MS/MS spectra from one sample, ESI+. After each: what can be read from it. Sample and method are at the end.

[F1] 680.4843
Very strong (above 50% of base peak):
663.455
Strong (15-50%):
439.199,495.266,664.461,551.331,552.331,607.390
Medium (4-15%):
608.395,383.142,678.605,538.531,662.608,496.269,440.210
Tentatively Tris(2,4-di-tert-butylphenyl)phosphate, CC(C)(C)c1ccc(OP(=O)(Oc2ccc(C(C)(C)C)cc2C(C)(C)C)Oc2ccc(C(C)(C)C)cc2C(C)(C)C)c(C(C)(C)C)c1 (C42H63O4P, [M+NH4]+). A better scan would help confirm this. Confidence 0.59. Eluted at 689 s.
Fragment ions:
  383.142 C22H24O4P+
  439.199 C26H32O4P+
  495.266 C30H40O4P+
  551.331 C34H48O4P+
  607.390 C38H56O4P+ (C4H11N lost)
  663.455 C42H64O4P+ (NH3 lost)
Structure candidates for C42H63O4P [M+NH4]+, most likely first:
  Tris(2,4-di-tert-butylphenyl)phosphate, CC(C)(C)c1ccc(OP(=O)(Oc2ccc(C(C)(C)C)cc2C(C)(C)C)Oc2ccc(C(C)(C)C)cc2C(C)(C)C)c(C(C)(C)C)c1 (59%)
  none of these (41%)

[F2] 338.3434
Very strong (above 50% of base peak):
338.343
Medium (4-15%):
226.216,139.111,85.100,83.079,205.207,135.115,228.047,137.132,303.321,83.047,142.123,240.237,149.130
The ion is C22H44NO+. A better scan would help confirm this. Eluted at 691 s.

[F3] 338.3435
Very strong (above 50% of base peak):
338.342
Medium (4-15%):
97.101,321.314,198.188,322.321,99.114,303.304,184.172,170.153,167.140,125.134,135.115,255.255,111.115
Probably FA 22:1 amide, C22H43NO, as [M+H]+. Eluted at 692 s.

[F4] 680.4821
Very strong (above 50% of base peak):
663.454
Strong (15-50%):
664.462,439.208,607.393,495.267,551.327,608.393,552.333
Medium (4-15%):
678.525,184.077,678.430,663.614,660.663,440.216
Likely Tris(2,4-di-tert-butylphenyl)phosphate, CC(C)(C)c1ccc(OP(=O)(Oc2ccc(C(C)(C)C)cc2C(C)(C)C)Oc2ccc(C(C)(C)C)cc2C(C)(C)C)c(C(C)(C)C)c1 or a close isomer (C42H63O4P, [M+NH4]+). Likely class: Organic phosphoric acids and derivatives. Confidence 0.71. Eluted at 696 s.
Fragment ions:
  184.077 C12H10NO+
  439.208 C26H32O4P+
  495.267 C30H40O4P+
  551.327 C34H48O4P+
  607.393 C38H56O4P+ (C4H11N lost)
  608.393 C37H55NO4P+ (C5H12 lost)
  663.454 C42H64O4P+ (NH3 lost)
Structure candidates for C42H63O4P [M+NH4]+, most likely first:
  Tris(2,4-di-tert-butylphenyl)phosphate, CC(C)(C)c1ccc(OP(=O)(Oc2ccc(C(C)(C)C)cc2C(C)(C)C)Oc2ccc(C(C)(C)C)cc2C(C)(C)C)c(C(C)(C)C)c1 (37%)
  none of these (63%)

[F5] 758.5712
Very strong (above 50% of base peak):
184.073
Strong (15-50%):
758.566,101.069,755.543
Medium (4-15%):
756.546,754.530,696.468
Likely formula C42H80NO8P ([M+H]+, ion C42H81NO8P+). Likely class: Glycerophospholipids. Confidence 0.97. Eluted at 697 s.
Fragment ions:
  184.073 C5H15NO4P+
  758.566 C42H81NO8P+ (precursor)

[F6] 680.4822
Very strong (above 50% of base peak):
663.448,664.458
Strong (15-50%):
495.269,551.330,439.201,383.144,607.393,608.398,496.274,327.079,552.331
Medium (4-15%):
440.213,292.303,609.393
[M+NH4]+ of C42H63O4P, probably Tris(2,4-di-tert-butylphenyl)phosphate, CC(C)(C)c1ccc(OP(=O)(Oc2ccc(C(C)(C)C)cc2C(C)(C)C)Oc2ccc(C(C)(C)C)cc2C(C)(C)C)c(C(C)(C)C)c1. Confidence 0.77. Eluted at 698 s.
Fragment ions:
  292.303 C20H38N+
  383.144 C22H24O4P+
  439.201 C26H32O4P+
  495.269 C30H40O4P+
  551.330 C34H48O4P+
  607.393 C38H56O4P+ (C4H11N lost)
  663.448 C42H64O4P+ (NH3 lost)
Structure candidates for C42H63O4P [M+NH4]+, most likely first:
  Tris(2,4-di-tert-butylphenyl)phosphate, CC(C)(C)c1ccc(OP(=O)(Oc2ccc(C(C)(C)C)cc2C(C)(C)C)Oc2ccc(C(C)(C)C)cc2C(C)(C)C)c(C(C)(C)C)c1 (77%)
  none of these (23%)

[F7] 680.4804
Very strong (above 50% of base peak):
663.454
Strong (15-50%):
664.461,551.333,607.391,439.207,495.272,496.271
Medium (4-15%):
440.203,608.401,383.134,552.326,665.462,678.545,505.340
[M+NH4]+ of C42H63O4P, probably Tris(2,4-di-tert-butylphenyl)phosphate, CC(C)(C)c1ccc(OP(=O)(Oc2ccc(C(C)(C)C)cc2C(C)(C)C)Oc2ccc(C(C)(C)C)cc2C(C)(C)C)c(C(C)(C)C)c1. Confidence 0.80. Eluted at 699 s.
Fragment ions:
  439.207 C26H32O4P+
  505.340 C30H50O4P+
  551.333 C34H48O4P+
  552.326 C33H47NO4P+
  607.391 C38H56O4P+ (C4H11N lost)
  663.454 C42H64O4P+ (NH3 lost)
Structure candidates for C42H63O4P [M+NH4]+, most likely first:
  Tris(2,4-di-tert-butylphenyl)phosphate, CC(C)(C)c1ccc(OP(=O)(Oc2ccc(C(C)(C)C)cc2C(C)(C)C)Oc2ccc(C(C)(C)C)cc2C(C)(C)C)c(C(C)(C)C)c1 (80%)
  none of these (20%)

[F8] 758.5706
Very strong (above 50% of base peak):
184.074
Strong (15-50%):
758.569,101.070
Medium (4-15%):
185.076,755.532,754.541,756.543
Likely formula C42H80NO8P ([M+H]+, ion C42H81NO8P+). Likely class: Glycerophospholipids. Confidence 0.94. Eluted at 699 s.

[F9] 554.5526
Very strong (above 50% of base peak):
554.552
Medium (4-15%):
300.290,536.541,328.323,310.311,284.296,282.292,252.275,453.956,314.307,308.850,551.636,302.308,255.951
Precursor loses H2O to 536.541. Candidate ion formulas, none certain: C35H72NO3+ (52% of fragment height). The first would be C35H71NO3 as [M+H]+. Under C35H72NO3+: fragment formulas: 536.541 C35H70NO2+, 328.323 C20H42NO2+, 314.307 C19H40NO2+, 310.311 C20H40NO+, 302.308 C18H40NO2+, 300.290 C18H38NO2+, 284.296 C18H38NO+. Eluted at 699 s.

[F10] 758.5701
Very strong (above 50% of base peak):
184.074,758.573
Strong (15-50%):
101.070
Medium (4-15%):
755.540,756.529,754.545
Likely formula C42H80NO8P ([M+H]+, ion C42H81NO8P+). Likely class: Glycerophospholipids. Confidence 0.99. Eluted at 700 s.

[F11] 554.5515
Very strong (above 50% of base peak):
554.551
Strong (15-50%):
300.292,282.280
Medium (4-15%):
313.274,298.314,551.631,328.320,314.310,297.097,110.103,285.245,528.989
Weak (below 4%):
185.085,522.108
Candidate ion formulas, none certain: C35H72NO3+ (39% of fragment height). Eluted at 700 s.

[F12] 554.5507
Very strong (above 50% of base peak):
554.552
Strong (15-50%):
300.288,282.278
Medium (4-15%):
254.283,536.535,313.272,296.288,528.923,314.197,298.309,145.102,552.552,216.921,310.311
Candidate ion formulas, none certain: C35H72NO3+ (60% of fragment height). Eluted at 701 s.

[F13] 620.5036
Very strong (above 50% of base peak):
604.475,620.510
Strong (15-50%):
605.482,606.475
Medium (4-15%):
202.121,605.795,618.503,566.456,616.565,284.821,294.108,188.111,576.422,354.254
Candidate ion formulas, none certain: C41H66NO3+ (50% of fragment height). Eluted at 701 s.

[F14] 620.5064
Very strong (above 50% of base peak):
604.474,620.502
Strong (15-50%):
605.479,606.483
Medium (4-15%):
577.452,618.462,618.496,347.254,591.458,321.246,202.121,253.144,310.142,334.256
Candidate ion formulas, none certain: C34H71NO6P+ (83% of fragment height). Eluted at 702 s.

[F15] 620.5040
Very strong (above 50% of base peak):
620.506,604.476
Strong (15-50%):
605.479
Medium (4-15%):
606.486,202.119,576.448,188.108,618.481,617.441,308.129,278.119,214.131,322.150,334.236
Candidate ion formulas, none certain: C34H71NO6P+ (85% of fragment height). Eluted at 703 s.

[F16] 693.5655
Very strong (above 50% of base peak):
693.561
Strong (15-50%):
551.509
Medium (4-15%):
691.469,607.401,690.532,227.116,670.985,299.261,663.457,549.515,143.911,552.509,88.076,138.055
Fragments with one fitting formula: 88.076 C4H10NO+. Eluted at 704 s.

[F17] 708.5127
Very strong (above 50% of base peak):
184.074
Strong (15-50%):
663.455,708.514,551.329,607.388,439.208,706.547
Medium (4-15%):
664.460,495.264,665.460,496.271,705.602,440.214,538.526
Precursor loses C2H7N to 663.455. Candidate ion formulas, none certain: C37H75NO9P+ (80% of fragment height). Eluted at 707 s.

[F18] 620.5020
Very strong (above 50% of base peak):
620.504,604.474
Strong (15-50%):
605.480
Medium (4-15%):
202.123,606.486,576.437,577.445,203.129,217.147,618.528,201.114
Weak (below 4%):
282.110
Candidate ion formulas, none certain: C34H71NO6P+ (83% of fragment height); C41H66NO3+ (83% of fragment height). Eluted at 710 s.

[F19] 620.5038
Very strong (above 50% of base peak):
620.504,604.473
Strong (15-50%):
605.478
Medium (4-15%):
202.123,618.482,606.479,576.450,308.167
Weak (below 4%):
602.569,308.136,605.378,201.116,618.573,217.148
Candidate ion formulas, none certain: C34H71NO6P+ (82% of fragment height). Eluted at 711 s.

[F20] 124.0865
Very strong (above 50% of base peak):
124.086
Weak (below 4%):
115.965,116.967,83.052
Ion formula probably C6H10N3+. A better scan would help confirm this. Eluted at 714 s.

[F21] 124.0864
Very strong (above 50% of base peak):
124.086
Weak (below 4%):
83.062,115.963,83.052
The ion is C6H10N3+. A better scan would help confirm this. Eluted at 715 s.

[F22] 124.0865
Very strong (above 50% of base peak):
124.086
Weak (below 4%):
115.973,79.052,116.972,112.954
Ion formula probably C6H10N3+. A better scan would help confirm this. Eluted at 716 s.

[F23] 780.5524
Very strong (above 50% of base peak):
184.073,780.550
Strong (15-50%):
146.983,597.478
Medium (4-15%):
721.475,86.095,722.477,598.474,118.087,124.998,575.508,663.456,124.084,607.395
Probably PC 36:5, C44H78NO8P, as [M+H]+. Confidence 0.81. Eluted at 716 s.
Fragment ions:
  86.095 C5H12N+
  118.087 C5H12NO2+
  124.998 C2H6O4P+
  146.983 C4H4O4P+
  184.073 C5H15NO4P+
  575.508 C37H67O4+
  663.456 C42H64O4P+
  721.475 C41H70O8P+ (C3H9N lost)
  722.477 C40H69NO8P+ (C4H10 lost)
  780.550 C44H79NO8P+ (precursor)

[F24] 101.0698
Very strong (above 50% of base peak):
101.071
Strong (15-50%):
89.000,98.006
The ion is C4H9N2O+. A better scan would help confirm this. Eluted at 717 s.

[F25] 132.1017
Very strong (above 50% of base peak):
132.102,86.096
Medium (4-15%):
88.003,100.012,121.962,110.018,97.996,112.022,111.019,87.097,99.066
Tentatively Leucine, CC(C)CC(N)C(=O)O or a related isomer (C6H13NO2, [M+H]+). Likely class: Carboxylic acids and derivatives. A better scan would help confirm this. Confidence 0.58. Eluted at 717 s.
Fragment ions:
  86.096 C5H12N+ (CH2O2 lost)
  132.102 C6H14NO2+ (precursor)
Structure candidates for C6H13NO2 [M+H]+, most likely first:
  Leucine, CC(C)CC(N)C(=O)O (58%)
  Isoleucine, CCC(C)C(N)C(=O)O (8%)
  none of these (34%)

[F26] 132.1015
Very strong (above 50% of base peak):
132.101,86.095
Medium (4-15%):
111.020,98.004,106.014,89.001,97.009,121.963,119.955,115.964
Tentatively Leucine, CC(C)CC(N)C(=O)O or a related isomer (C6H13NO2, [M+H]+). Likely class: Carboxylic acids and derivatives. A better scan would help confirm this. Confidence 0.58. Eluted at 718 s.
Fragment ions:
  86.095 C5H12N+ (CH2O2 lost)
  132.101 C6H14NO2+ (precursor)
Structure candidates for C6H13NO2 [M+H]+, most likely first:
  Leucine, CC(C)CC(N)C(=O)O (58%)
  Isoleucine, CCC(C)C(N)C(=O)O (8%)
  none of these (34%)

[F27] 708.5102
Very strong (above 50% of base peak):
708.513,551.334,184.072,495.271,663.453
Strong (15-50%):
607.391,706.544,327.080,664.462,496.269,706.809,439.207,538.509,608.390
Precursor loses C2H7N to 663.453. Candidate ion formulas, none certain: C37H75NO9P+ (82% of fragment height). Eluted at 719 s.

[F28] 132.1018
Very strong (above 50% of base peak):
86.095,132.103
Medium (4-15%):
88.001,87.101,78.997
Tentatively Leucine, CC(C)CC(N)C(=O)O or a related isomer (C6H13NO2, [M+H]+). A better scan would help confirm this. Confidence 0.51. Eluted at 719 s.
Fragment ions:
  86.095 C5H12N+ (CH2O2 lost)
  132.103 C6H14NO2+ (precursor)
Structure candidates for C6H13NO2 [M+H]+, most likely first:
  Leucine, CC(C)CC(N)C(=O)O (51%)
  Isoleucine, CCC(C)C(N)C(=O)O (8%)
  none of these (41%)

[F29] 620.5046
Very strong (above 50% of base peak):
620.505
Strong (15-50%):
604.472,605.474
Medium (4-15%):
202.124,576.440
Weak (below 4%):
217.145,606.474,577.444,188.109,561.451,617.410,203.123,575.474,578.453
Candidate ion formulas, none certain: C41H66NO3+ (77% of fragment height). Eluted at 720 s.

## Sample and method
Mass spectrometer: maXis
This injection: run type: blank; method: reverse phase C18, ESI positive, maXis Impact HD
Title: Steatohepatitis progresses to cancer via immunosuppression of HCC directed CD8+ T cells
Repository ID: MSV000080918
